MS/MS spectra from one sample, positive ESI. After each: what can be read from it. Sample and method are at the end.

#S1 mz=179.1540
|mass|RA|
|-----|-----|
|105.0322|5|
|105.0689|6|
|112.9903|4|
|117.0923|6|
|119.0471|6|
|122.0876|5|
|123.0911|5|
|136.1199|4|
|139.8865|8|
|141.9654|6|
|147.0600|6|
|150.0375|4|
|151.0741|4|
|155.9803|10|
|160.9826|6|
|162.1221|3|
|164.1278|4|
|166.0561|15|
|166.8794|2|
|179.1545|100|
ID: Ion formula probably C11H19N2+. The call may need more than this one scan. It comes off at 4.8 min.

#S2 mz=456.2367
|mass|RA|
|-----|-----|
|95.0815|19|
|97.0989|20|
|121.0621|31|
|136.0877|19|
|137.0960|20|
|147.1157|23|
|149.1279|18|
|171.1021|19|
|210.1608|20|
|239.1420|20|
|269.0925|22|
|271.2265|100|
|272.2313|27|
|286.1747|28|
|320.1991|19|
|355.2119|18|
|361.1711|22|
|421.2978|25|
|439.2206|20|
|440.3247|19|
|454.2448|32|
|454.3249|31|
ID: Fragments with one fitting formula: 171.1021 C9H15O3+, 149.1279 C6H17N2O2+. It comes off at 4.9 min.

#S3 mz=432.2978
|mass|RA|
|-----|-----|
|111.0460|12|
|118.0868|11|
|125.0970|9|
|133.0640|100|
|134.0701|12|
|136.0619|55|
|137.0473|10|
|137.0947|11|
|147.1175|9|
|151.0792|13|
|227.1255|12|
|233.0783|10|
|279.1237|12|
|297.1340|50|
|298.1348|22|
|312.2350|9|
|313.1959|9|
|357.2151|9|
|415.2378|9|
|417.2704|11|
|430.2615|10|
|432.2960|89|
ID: Fragments with one fitting formula: 147.1175 C11H15+, 125.0970 C8H13O+, 118.0868 C5H12NO2+. It comes off at 5.0 min.

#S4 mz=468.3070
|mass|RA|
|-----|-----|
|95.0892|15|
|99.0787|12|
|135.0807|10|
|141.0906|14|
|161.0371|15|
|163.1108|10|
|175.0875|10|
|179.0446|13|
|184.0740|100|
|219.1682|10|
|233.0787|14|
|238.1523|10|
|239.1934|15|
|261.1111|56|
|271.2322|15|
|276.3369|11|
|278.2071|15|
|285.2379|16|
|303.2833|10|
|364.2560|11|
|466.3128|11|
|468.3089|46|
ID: Ion formula probably C22H47NO7P+. Likely class: Glycerophospholipids. A better scan would help confirm this. It comes off at 5.3 min.
Annotated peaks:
- m/z 468.3089 precursor
- m/z 261.1111 C8H22O7P+
- m/z 233.0787 C6H18O7P+
- m/z 184.0740 C5H15NO4P+
- m/z 163.1108 C11H15O+
- m/z 161.0371 C6H10O3P+
- m/z 141.0906 C8H13O2+
- m/z 135.0807 C9H11O+

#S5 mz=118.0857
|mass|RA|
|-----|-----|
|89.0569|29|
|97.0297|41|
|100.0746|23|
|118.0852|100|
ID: Ion formula probably C5H12NO2+. A better scan would help confirm this. It comes off at 7.4 min.

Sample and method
Source: Homo sapiens
MS platform: maXis
Preparation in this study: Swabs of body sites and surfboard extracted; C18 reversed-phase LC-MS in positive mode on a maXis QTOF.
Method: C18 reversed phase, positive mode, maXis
Material: skin swab: Ear
Title: Surferbiome Ireland
